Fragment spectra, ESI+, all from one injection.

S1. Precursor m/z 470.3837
x=57.0341 y=640 C3H5O+
x=59.0497 y=10000 C3H7O+
x=83.0857 y=519 C6H11+
x=87.0441 y=3977 C4H7O2+
x=117.0909 y=3630 C6H13O2+
x=166.0862 y=1005 C9H12NO2+
x=175.1328 y=1907 C9H19O3+
x=233.1747 y=983 C12H25O4+
x=345.1807 y=3481
x=453.3055 y=1365
Interpretation: [M+NH4]+ of C27H48O5; a weak lead is 5beta-cholestane-3alpha,7alpha,12alpha,24,26-pentol, CC(CO)C(O)CCC(C)C1CCC2C3C(O)CC4CC(O)CCC4(C)C3CC(O)C12C or something close to it. Confidence 0.66. The spectrum may be mixed. RT 741 s. Collision energy 30.

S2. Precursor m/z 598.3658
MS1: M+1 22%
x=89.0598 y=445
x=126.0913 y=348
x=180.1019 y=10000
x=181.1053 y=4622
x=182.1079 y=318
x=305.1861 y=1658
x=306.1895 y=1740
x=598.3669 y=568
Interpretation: Tentatively Stercobilinogen, CCC1C(=O)NC(Cc2[nH]c(Cc3[nH]c(CC4NC(=O)C(C)C4CC)c(C)c3CCC(=O)O)c(CCC(=O)O)c2C)C1C (C33H48N4O6, [M+H]+). Class: Tetrapyrroles and derivatives. What was isolated is the M+1 isotope of that ion. Confidence 0.60. RT 743 s. Collision energy 30.

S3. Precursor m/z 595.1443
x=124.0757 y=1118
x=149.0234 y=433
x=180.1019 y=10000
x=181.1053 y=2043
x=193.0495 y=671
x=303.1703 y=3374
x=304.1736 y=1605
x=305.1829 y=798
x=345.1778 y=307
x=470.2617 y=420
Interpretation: The ion is C30H27O13+. A better scan would help confirm this. Some main peaks are unassigned, so the spectrum may be mixed. The spectrum may be mixed. RT 743 s. Collision energy 30.

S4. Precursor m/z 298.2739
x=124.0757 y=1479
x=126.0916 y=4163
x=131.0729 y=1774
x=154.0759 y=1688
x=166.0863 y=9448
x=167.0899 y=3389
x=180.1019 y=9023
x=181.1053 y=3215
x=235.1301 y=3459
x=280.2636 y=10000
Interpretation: C18H36NO2+; most likely C18H35NO2 as [M+H]+. No structure assigned. Some main peaks are unassigned, so the spectrum may be mixed. The spectrum may be mixed. RT 743 s. Collision energy 30.

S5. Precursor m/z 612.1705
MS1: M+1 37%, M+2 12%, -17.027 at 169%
x=59.0497 y=1378 C3H7O+
x=89.0598 y=2007 C4H9O2+
x=133.0858 y=1083 C6H13O3+
x=149.0233 y=5957 C8H5O3+
x=193.0494 y=10000 C10H9O4+
x=237.0757 y=4724 C12H13O5+
x=302.0789 y=1074 C16H14O6+•
x=385.0915 y=3394 C20H17O8+
x=429.1178 y=1786 C22H21O9+ (C8H9NO4 lost)
x=577.1339 y=4045 C30H25O12+ (H2O + NH3 lost)
Interpretation: [M+NH4]+ of C30H26O13; a weak lead is O=C(O)c1ccc(C(=O)OCCOC(=O)c2ccc(C(=O)OCCOC(=O)c3ccc(C(=O)OCCO)cc3)cc2)cc1 or something close to it. Class: Carboxylic acids and derivatives. Confidence 0.51. RT 744 s. Collision energy 30.
Candidates for C30H26O13 [M+NH4]+, with the chance of each: O=C(O)c1ccc(C(=O)OCCOC(=O)c2ccc(C(=O)OCCOC(=O)c3ccc(C(=O)OCCO)cc3)cc2)cc1 (0.26); none of these (0.74)

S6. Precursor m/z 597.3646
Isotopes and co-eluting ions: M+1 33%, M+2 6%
x=126.0912 y=308
x=180.1017 y=10000 C10H14NO2+
x=181.1052 y=1184
x=182.1075 y=314
x=304.1734 y=360
x=305.1857 y=2126 C17H25N2O3+
x=597.3625 y=443 C33H49N4O6+ (precursor)
Interpretation: [M+H]+ of C33H48N4O6, probably Stercobilinogen, CCC1C(=O)NC(Cc2[nH]c(Cc3[nH]c(CC4NC(=O)C(C)C4CC)c(C)c3CCC(=O)O)c(CCC(=O)O)c2C)C1C. Class: Tetrapyrroles and derivatives. Confidence 0.71. RT 744 s. Collision energy 30.
Candidates for C33H48N4O6 [M+H]+, with the chance of each: Stercobilinogen, CCC1C(=O)NC(Cc2[nH]c(Cc3[nH]c(CC4NC(=O)C(C)C4CC)c(C)c3CCC(=O)O)c(CCC(=O)O)c2C)C1C (0.71); none of these (0.29)

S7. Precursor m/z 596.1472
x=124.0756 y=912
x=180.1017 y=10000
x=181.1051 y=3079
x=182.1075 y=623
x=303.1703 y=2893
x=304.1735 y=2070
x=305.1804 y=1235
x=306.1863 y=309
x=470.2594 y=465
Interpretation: Best ion formula, uncertain: C30H27O13+. What was isolated is the M+1 isotope of that ion. The spectrum may be mixed. RT 745 s. Collision energy 30.

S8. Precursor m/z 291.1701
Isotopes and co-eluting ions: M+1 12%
x=166.0862 y=10000 C9H12NO2+ (C7H11NO lost)
x=167.0897 y=330
Interpretation: Best ion formula, uncertain: C16H23N2O3+. Class: Benzene and substituted derivatives. Confidence 0.64. RT 745 s. Collision energy 30.

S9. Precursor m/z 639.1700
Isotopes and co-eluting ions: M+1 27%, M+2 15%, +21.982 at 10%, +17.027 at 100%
x=73.0289 y=1425 C3H5O2+
x=89.0598 y=2888 C4H9O2+
x=133.0859 y=1469 C6H13O3+
x=149.0234 y=6226 C8H5O3+
x=193.0495 y=7695 C10H9O4+
x=237.0758 y=10000 C12H13O5+
x=385.0918 y=1531 C20H17O8+
x=429.1184 y=3269 C22H21O9+
x=577.1340 y=2477 C30H25O12+ (C2H6O2 lost)
x=621.1603 y=4033 C32H29O13+ (H2O lost)
Interpretation: [M+H]+ of C32H30O14; a weak lead is O=C(OCCO)c1ccc(C(=O)OCCOC(=O)c2ccc(C(=O)OCCOC(=O)c3ccc(C(=O)OCCO)cc3)cc2)cc1 or something close to it. Confidence 0.52. RT 746 s. Collision energy 30.
Candidates for C32H30O14 [M+H]+, with the chance of each: O=C(OCCO)c1ccc(C(=O)OCCOC(=O)c2ccc(C(=O)OCCOC(=O)c3ccc(C(=O)OCCO)cc3)cc2)cc1 (0.41); O=C(OCCO)c1cccc(C(=O)OCCOC(=O)c2ccc(C(=O)OCCOC(=O)c3cccc(C(=O)OCCO)c3)cc2)c1 (0.04); none of these (0.55)

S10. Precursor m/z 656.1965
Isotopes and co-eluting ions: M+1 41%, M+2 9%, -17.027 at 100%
x=59.0498 y=2097 C3H7O+
x=73.0289 y=2191 C3H5O2+
x=89.0598 y=5088 C4H9O2+
x=133.0859 y=2637 C6H13O3+
x=149.0235 y=4905 C8H5O3+
x=193.0496 y=6670 C10H9O4+
x=237.0759 y=10000 C12H13O5+
x=429.1182 y=3755 C22H21O9+
x=577.1343 y=2588 C30H25O12+ (C2H9NO2 lost)
x=621.1603 y=4700 C32H29O13+ (H2O + NH3 lost)
Interpretation: [M+NH4]+ of C32H30O14; a weak lead is O=C(OCCO)c1ccc(C(=O)OCCOC(=O)c2ccc(C(=O)OCCOC(=O)c3ccc(C(=O)OCCO)cc3)cc2)cc1 or something close to it. Confidence 0.52. RT 746 s. Collision energy 30.
Candidates for C32H30O14 [M+NH4]+, with the chance of each: O=C(OCCO)c1ccc(C(=O)OCCOC(=O)c2ccc(C(=O)OCCOC(=O)c3ccc(C(=O)OCCO)cc3)cc2)cc1 (0.41); O=C(OCCO)c1cccc(C(=O)OCCOC(=O)c2ccc(C(=O)OCCOC(=O)c3cccc(C(=O)OCCO)c3)cc2)c1 (0.07); none of these (0.52)

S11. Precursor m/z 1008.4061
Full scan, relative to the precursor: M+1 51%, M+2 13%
x=89.0598 y=10000 C4H9O2+
x=133.0859 y=6274 C6H13O3+
x=149.0235 y=8149 C8H5O3+
x=193.0496 y=9136 C10H9O4+
x=237.0760 y=4329 C12H13O5+
x=577.1348 y=4441
x=621.1605 y=8770
x=665.1870 y=2996
x=991.3801 y=2837 C48H63O22+ (NH3 lost)
x=1008.4064 y=2825 C48H66NO22+ (precursor)
Interpretation: Best ion formula, uncertain: C48H66NO22+. Confidence 0.74. RT 746 s. Collision energy 30.

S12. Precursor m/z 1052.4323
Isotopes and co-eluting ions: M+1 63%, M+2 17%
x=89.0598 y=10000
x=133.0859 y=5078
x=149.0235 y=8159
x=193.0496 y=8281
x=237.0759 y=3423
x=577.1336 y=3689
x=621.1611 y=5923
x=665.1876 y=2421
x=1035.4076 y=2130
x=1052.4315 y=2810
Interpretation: Losses from the precursor: NH3 to 1035.4076. Low-mass fragments fit 133.0859 C6H13O3+, 89.0598 C4H9O2+. No confident formula. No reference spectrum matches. RT 746 s. Collision energy 30.

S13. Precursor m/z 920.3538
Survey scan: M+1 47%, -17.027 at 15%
x=73.0289 y=1831 C3H5O2+
x=89.0598 y=6978 C4H9O2+
x=133.0859 y=4048 C6H13O3+
x=149.0235 y=10000 C8H5O3+
x=193.0496 y=9746 C10H9O4+
x=237.0760 y=4316 C12H13O5+
x=577.1345 y=3254
x=621.1604 y=8022
x=622.1639 y=2209
x=665.1863 y=1969
Interpretation: Best ion formula, uncertain: C44H58NO20+. Confidence 0.68. RT 746 s. Collision energy 30.

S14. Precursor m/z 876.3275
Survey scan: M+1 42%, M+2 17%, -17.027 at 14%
x=73.0289 y=2666 C3H5O2+
x=87.0442 y=1925 C4H7O2+
x=89.0598 y=7134 C4H9O2+
x=133.0859 y=3428 C6H13O3+
x=149.0235 y=10000 C8H5O3+
x=193.0496 y=9648 C10H9O4+
x=237.0760 y=4312 C12H13O5+
x=385.0920 y=1975 C20H17O8+
x=577.1343 y=2896
x=621.1606 y=7173
Interpretation: C42H54NO19+; most likely C42H50O19 as [M+NH4]+. No structure assigned. Confidence 0.79. RT 747 s. Collision energy 30.
Candidates for C42H50O19 [M+NH4]+, with the chance of each: O=C(OCCOCCO)c1ccc(C(=O)OCCOCCOC(=O)c2ccc(C(=O)OCCOCCOC(=O)c3ccc(C(=O)OCCOCCOCCO)cc3)cc2)cc1 (in silico) (0.17); none of these (0.83)

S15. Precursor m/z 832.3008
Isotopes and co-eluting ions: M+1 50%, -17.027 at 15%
x=73.0289 y=3899 C3H5O2+
x=87.0442 y=2942 C4H7O2+
x=89.0598 y=8828 C4H9O2+
x=133.0859 y=4395 C6H13O3+
x=149.0234 y=9551 C8H5O3+
x=193.0495 y=10000 C10H9O4+
x=206.0576 y=2471 C11H10O4+•
x=237.0759 y=4521 C12H13O5+
x=577.1343 y=2598
x=621.1606 y=6665
Interpretation: Best ion formula, uncertain: C40H50NO18+. Confidence 0.68. RT 747 s. Collision energy 30.
Candidates for C40H46O18 [M+NH4]+, with the chance of each: O=C(OCCOCCO)c1ccc(C(=O)OCCOCCOC(=O)c2ccc(C(=O)OCCOCCOC(=O)c3ccc(C(=O)OCCOCCO)cc3)cc2)cc1 (0.14); O=C(OCCOCCOCCO)c1ccc(C(=O)OCCOC(=O)c2ccc(C(=O)OCCOC(=O)c3ccc(C(=O)OCCOCCOCCO)cc3)cc2)cc1 (in silico) (0.03); none of these (0.83)

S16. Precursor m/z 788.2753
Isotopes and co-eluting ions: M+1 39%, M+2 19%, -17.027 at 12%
x=73.0289 y=4915 C3H5O2+
x=87.0442 y=3982 C4H7O2+
x=89.0598 y=10000 C4H9O2+
x=110.0363 y=2771 C6H6O2+•
x=133.0859 y=5098 C6H13O3+
x=149.0235 y=5415 C8H5O3+
x=193.0495 y=7080 C10H9O4+
x=206.0576 y=2939 C11H10O4+•
x=237.0759 y=2893 C12H13O5+
x=621.1602 y=2644
Interpretation: C38H46NO17+; most likely C38H42O17 as [M+NH4]+. No structure assigned. Confidence 0.75. RT 747 s. Collision energy 30.

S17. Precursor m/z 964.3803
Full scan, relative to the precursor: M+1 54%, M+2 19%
x=73.0289 y=2788 C3H5O2+
x=87.0441 y=3162 C4H7O2+
x=89.0598 y=10000 C4H9O2+
x=133.0858 y=5288 C6H13O3+
x=149.0234 y=7432 C8H5O3+
x=193.0495 y=8921 C10H9O4+
x=237.0757 y=3542 C12H13O5+
x=385.0916 y=1780 C20H17O8+
x=577.1346 y=2983
x=621.1603 y=5156
Interpretation: C46H62NO21+; most likely C46H58O21 as [M+NH4]+. No structure assigned. Confidence 0.74. RT 747 s. Collision energy 30.
Candidates for C46H58O21 [M+NH4]+, with the chance of each: O=C(OCCOCCOCCO)c1ccc(C(=O)OCCOCCOC(=O)c2ccc(C(=O)OCCOCCOC(=O)c3ccc(C(=O)OCCOCCOCCOCCO)cc3)cc2)cc1 (in silico) (0.06); O=C(OCCOCCO)c1ccc(C(=O)OCCOCCOC(=O)c2ccc(C(=O)OCCOCCOC(=O)c3ccc(C(=O)OCCOCCOCCOCCOCCO)cc3)cc2)cc1 (in silico) (0.06); none of these (0.88)

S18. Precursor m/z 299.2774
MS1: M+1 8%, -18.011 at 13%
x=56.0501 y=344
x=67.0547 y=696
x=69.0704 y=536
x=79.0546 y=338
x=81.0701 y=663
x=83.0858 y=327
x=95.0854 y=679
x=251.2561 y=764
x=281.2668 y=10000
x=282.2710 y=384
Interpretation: Best ion formula, uncertain: C18H36NO2+. What was isolated is the M+1 isotope of that ion. RT 747 s. Collision energy 30.

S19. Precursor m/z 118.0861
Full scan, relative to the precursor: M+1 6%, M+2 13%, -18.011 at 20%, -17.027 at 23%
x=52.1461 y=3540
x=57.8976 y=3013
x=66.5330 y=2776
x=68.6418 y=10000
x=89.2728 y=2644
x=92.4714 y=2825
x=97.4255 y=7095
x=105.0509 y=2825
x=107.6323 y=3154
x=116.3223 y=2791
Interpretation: Best ion formula, uncertain: C5H12NO2+. A better scan would help confirm this. Some main peaks are unassigned, so the spectrum may be mixed. RT 748 s. Collision energy 30.

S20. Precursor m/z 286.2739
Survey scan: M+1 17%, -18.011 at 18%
x=56.0501 y=698 C3H6N+
x=69.0705 y=527 C5H9+
x=81.0701 y=494 C6H9+
x=83.0858 y=493 C6H11+
x=95.0855 y=564 C7H11+ (C10H25NO2 lost)
x=238.2528 y=955 C16H32N+ (CH4O2 lost)
x=250.2528 y=909 C17H32N+ (2 H2O lost)
x=268.2636 y=10000 C17H34NO+ (H2O lost)
x=269.2673 y=788
x=286.2743 y=815 C17H36NO2+ (precursor)
Interpretation: C17H36NO2+; most likely C17H35NO2 as [M+H]+. No structure assigned. Class: Organooxygen compounds. Confidence 0.98. RT 748 s. Collision energy 30.

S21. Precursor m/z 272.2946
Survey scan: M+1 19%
x=57.0706 y=286 C4H9+
x=60.0450 y=116 C2H6NO+
x=71.0860 y=210 C5H11+
x=86.0965 y=273 C5H12N+ (C12H26O lost)
x=100.1122 y=108 C6H14N+ (C11H24O lost)
x=104.1070 y=587 C5H14NO+ (C12H24 lost)
x=242.2482 y=232 C15H32NO+ (C2H6 lost)
x=254.2470 y=325
x=254.2842 y=144 C17H36N+ (H2O lost)
x=272.2947 y=10000 C17H38NO+ (precursor)
Interpretation: C17H38NO+; most likely C17H37NO as [M+H]+. No structure assigned. Class: Organonitrogen compounds. Confidence 0.85. RT 748 s. Collision energy 30.
Candidates for C17H37NO [M+H]+, with the chance of each: 2-[dodecyl(propyl)amino]ethanol, CCCCCCCCCCCCN(CCC)CCO (0.38); none of these (0.62)

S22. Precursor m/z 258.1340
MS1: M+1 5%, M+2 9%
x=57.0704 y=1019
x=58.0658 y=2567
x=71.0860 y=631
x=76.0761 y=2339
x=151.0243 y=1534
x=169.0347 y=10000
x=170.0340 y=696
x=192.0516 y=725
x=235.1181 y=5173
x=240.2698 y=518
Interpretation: Low-mass fragments fit 76.0761 C3H10NO+, 71.0860 C5H11+, 58.0658 C3H8N+, 57.0704 C4H9+. No confident formula. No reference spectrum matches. RT 749 s. Collision energy 30.

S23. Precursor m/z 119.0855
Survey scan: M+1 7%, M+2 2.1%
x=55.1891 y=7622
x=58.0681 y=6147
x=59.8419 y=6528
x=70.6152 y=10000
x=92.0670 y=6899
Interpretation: The ion is C9H11+. May be an in-source fragment. Some main peaks are unassigned, so the spectrum may be mixed. RT 750 s. Collision energy 30.

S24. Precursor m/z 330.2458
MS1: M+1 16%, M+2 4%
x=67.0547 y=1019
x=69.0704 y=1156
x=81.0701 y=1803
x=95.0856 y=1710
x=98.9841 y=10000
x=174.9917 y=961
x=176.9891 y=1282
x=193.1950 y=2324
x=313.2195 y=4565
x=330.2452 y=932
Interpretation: Losses from the precursor: NH3 to 313.2195. Low-mass fragments fit 95.0856 C7H11+, 81.0701 C6H9+, 69.0704 C5H9+, 67.0547 C5H7+. No confident formula. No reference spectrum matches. RT 751 s. Collision energy 30.

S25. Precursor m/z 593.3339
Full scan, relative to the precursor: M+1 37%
x=89.0598 y=348
x=124.0756 y=1339 C7H10NO+
x=180.1018 y=10000 C10H14NO2+
x=181.1053 y=451
x=303.1705 y=6807 C17H23N2O3+
x=304.1738 y=581
x=343.1655 y=550 C19H23N2O4+
x=344.1725 y=496
x=468.2493 y=1072 C26H34N3O5+ (C7H11NO lost)
x=593.3322 y=665 C33H45N4O6+ (precursor)
Interpretation: Tentatively Urobilinogen, CCC1=C(C)C(Cc2[nH]c(Cc3[nH]c(CC4NC(=O)C(C)=C4CC)c(C)c3CCC(=O)O)c(CCC(=O)O)c2C)NC1=O (C33H44N4O6, [M+H]+). Class: Tetrapyrroles and derivatives. Confidence 0.70. RT 752 s. Collision energy 30.
Candidates for C33H44N4O6 [M+H]+, with the chance of each: Urobilinogen, CCC1=C(C)C(Cc2[nH]c(Cc3[nH]c(CC4NC(=O)C(C)=C4CC)c(C)c3CCC(=O)O)c(CCC(=O)O)c2C)NC1=O (0.70); CCC1=C(C)C(Cc2[nH]c(Cc3[nH]c(CC4NC(=O)C(CC)=C4C)c(C)c3CCC(=O)O)c(CCC(=O)O)c2C)NC1=O (0.06); none of these (0.24)

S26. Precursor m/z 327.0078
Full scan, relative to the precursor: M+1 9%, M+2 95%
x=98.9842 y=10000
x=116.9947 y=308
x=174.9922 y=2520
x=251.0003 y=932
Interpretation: Best ion formula, uncertain: C9H19Cl3O4P+. Confidence 0.80. RT 752 s. Collision energy 30.
Candidates for C9H18Cl3O4P [M+H]+, with the chance of each: Tris(2-chloropropyl) phosphate, CC(Cl)COP(=O)(OCC(C)Cl)OCC(C)Cl (0.19); Tris(1-chloro-2-propyl)phosphate, CC(CCl)OP(=O)(OC(C)CCl)OC(C)CCl (0.17); bis(1-chloropropan-2-yl) 2-chloropropyl phosphate, CC(Cl)COP(=O)(OC(C)CCl)OC(C)CCl (0.06); 1-chloropropan-2-yl bis(2-chloropropyl) phosphate, CC(Cl)COP(=O)(OCC(C)Cl)OC(C)CCl (0.04); Tris(3-chloropropyl) phosphate, O=P(OCCCCl)(OCCCCl)OCCCCl (0.04); none of these (0.50)

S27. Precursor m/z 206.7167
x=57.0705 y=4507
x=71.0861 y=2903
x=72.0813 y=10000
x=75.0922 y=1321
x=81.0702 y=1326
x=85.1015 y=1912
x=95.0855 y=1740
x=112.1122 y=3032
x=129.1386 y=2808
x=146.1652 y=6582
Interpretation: No confident formula. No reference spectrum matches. RT 753 s. Collision energy 30.

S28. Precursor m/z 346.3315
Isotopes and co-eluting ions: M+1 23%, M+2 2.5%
x=57.0705 y=234 C4H9+
x=70.0657 y=521 C4H8N+
x=71.0861 y=156 C5H11+
x=88.0758 y=1272 C4H10NO+
x=102.0914 y=743 C5H12NO+
x=284.2950 y=3350 C18H38NO+ (C2H6O2 lost)
x=285.2982 y=217
x=328.3212 y=237 C20H42NO2+ (H2O lost)
x=346.3318 y=10000 C20H44NO3+ (precursor)
Interpretation: [M+H]+ of C20H43NO3; a weak lead is 2-[2-(2-hydroxyethoxy)ethyl-tetradecylamino]ethanol, CCCCCCCCCCCCCCN(CCO)CCOCCO or something close to it. Confidence 0.54. RT 754 s. Collision energy 30.
Candidates for C20H43NO3 [M+H]+, with the chance of each: 2-[2-(2-hydroxyethoxy)ethyl-tetradecylamino]ethanol, CCCCCCCCCCCCCCN(CCO)CCOCCO (0.54); none of these (0.46)

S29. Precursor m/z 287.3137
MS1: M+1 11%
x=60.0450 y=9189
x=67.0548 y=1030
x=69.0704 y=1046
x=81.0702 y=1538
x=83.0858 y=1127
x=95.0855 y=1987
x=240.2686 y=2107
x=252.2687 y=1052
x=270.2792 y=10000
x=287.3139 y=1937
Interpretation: C18H40NO+; most likely C18H39NO as [M+H]+. No structure assigned. What was isolated is the M+1 isotope of that ion. Confidence 0.86. RT 754 s. Collision energy 30.

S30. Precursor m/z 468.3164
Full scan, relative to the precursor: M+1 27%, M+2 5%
x=57.0341 y=972 C3H5O+
x=59.0498 y=1921 C3H7O+
x=69.0703 y=510 C5H9+
x=87.0442 y=10000 C4H7O2+
x=97.0648 y=1536 C6H9O+
x=101.0596 y=691 C5H9O2+
x=115.0753 y=8354 C6H11O2+
x=203.1276 y=756 C10H19O4+
x=344.1725 y=674
x=468.3176 y=2598 C22H46NO9+ (precursor)
Interpretation: C22H46NO9+; most likely C22H42O9 as [M+NH4]+. No structure assigned. Confidence 0.73. RT 754 s. Collision energy 30.

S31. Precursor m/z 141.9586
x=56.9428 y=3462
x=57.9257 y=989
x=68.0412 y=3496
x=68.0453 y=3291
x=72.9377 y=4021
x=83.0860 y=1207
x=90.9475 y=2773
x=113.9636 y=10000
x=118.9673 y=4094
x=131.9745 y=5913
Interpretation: Likely inorganic or metal-containing ion. Confidence 0.80. The spectrum may be mixed. RT 755 s. Collision energy 30.

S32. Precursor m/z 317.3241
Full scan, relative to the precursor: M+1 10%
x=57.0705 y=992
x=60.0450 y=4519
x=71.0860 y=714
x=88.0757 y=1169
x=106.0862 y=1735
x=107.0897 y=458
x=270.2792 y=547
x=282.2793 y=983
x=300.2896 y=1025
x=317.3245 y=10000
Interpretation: The ion is C19H42NO2+. What was isolated is the M+1 isotope of that ion. Confidence 0.97. RT 756 s. Collision energy 30.

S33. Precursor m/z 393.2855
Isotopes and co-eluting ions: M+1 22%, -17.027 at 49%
x=57.0706 y=399
x=209.1285 y=340
x=292.2019 y=370
x=293.1854 y=441 C16H25N2O3+ (C5H12N2 lost)
x=302.1863 y=897
x=376.2593 y=10000 C21H34N3O3+ (NH3 lost)
x=377.2623 y=1085
Interpretation: Tentatively CC(C)(C)C(=O)Nc1cc(NC(=O)C(C)(C)C)cc(NC(=O)C(C)(C)C)c1 (C21H33N3O3, [M+NH4]+). Class: Benzene and substituted derivatives. Confidence 0.67. RT 757 s. Collision energy 30.
Candidates for C21H33N3O3 [M+NH4]+, with the chance of each: CC(C)(C)C(=O)Nc1cc(NC(=O)C(C)(C)C)cc(NC(=O)C(C)(C)C)c1 (0.67); N-[3,5-bis(2-methylbutanoylamino)phenyl]-2-methylbutanamide, CCC(C)C(=O)Nc1cc(NC(=O)C(C)CC)cc(NC(=O)C(C)CC)c1 (0.05); none of these (0.28)

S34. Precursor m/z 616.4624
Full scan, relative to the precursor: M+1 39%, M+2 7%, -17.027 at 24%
x=57.0341 y=693 C3H5O+
x=59.0498 y=10000 C3H7O+
x=87.0442 y=673 C4H7O2+
x=89.0598 y=931 C4H9O2+ from *COC(C)CO
x=115.0754 y=415 C6H11O2+
x=117.0910 y=3525 C6H13O2+
x=175.1329 y=1713 C9H19O3+
x=233.1750 y=896 C12H25O4+
x=599.4376 y=756 C30H63O11+ (NH3 lost)
x=616.4650 y=760 C30H66NO11+ (precursor)
Interpretation: [M+NH4]+ of C30H62O11, probably PPG (10), CC(O)COC(C)COC(C)COC(C)COC(C)COC(C)COC(C)COC(C)COC(C)COC(C)CO. Class: Organooxygen compounds. Confidence 0.79. RT 758 s. Collision energy 30.
Candidates for C30H62O11 [M+NH4]+, with the chance of each: PPG (10), CC(O)COC(C)COC(C)COC(C)COC(C)COC(C)COC(C)COC(C)COC(C)COC(C)CO (0.79); CC(O)COC(C)COC(C)COC(C)COC(C)COCC(C)OCC(C)OCC(C)OCC(C)OCC(C)O (0.06); none of these (0.15)

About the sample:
Instrument: Thermo Scientific Q Exactive Plus
Accession: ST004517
